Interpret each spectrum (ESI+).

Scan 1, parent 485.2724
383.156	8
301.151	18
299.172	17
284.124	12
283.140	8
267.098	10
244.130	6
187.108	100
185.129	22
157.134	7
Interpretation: Likely formula C21H36N6O7 ([M+H]+, ion C21H37N6O7+). Likely class: Polypeptides. Estimated probability 0.88. Retention 1.0 min.
Peaks: 157.134 C8H17N2O+ | 185.129 C9H17N2O2+ | 187.108 C8H15N2O3+ | 244.130 C10H18N3O4+ | 267.098 C12H15N2O5+ | 283.140 C12H19N4O4+ | 284.124 C12H18N3O5+ | 299.172 C13H23N4O4+ loss of C8H14N2O3 | 301.151 C12H21N4O5+ loss of C9H16N2O2 | 383.156 C16H23N4O7+ loss of C5H14N2

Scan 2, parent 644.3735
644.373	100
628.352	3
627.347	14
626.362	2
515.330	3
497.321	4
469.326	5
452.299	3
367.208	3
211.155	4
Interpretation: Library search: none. Formula: undetermined. Neutral losses: NH3 to 627.347, H2O to 626.362, C5H7NO3 to 515.330. Retention 1.2 min.

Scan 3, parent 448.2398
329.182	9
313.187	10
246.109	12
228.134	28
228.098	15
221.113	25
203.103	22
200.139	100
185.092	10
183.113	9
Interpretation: Ion formula probably C18H34N5O8+. Estimated probability 0.81. Retention 0.6 min.
Ranked candidates for C18H33N5O8 [M+H]+: 3% CC(C)CC(NC(=O)C(N)CC(N)=O)C(=O)NC(C(=O)NC(C(=O)O)C(C)O)C(C)O (in silico) | 3% CC(C)C(NC(=O)C(N)CCC(N)=O)C(=O)NC(C(=O)NC(C(=O)O)C(C)O)C(C)O (in silico) | 3% CC(C)C(N)C(=O)NC(CCC(N)=O)C(=O)NC(C(=O)NC(C(=O)O)C(C)O)C(C)O (in silico) | 3% CCC(C)C(NC(=O)C(N)CC(N)=O)C(=O)NC(C(=O)NC(C(=O)O)C(C)O)C(C)O (in silico) | 88% none of these
Peaks: 183.113 C9H15N2O2+ | 185.092 C8H13N2O3+ | 200.139 C9H18N3O2+ | 203.103 C8H15N2O4+ | 221.113 C8H17N2O5+ | 228.098 C9H14N3O4+ | 228.134 C10H18N3O3+ | 246.109 C9H16N3O5+ | 329.182 C14H25N4O5+ loss of C4H9NO3

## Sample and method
Organism or sample type: Mitsuaria sp. BK045
Acquired on: Q Exactive
Preparation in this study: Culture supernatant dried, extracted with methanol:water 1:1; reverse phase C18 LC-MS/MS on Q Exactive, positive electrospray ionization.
Sample metadata: medium: R2A; strain: Mitsuaria sp. BK045; extract: methanol-water (1:1); material: culture supernatant; method: C18 reverse phase, positive mode, Q Exactive
Study: Populus trees 153 microbial isolates
Tags: Populus tree, Plant-microbiome
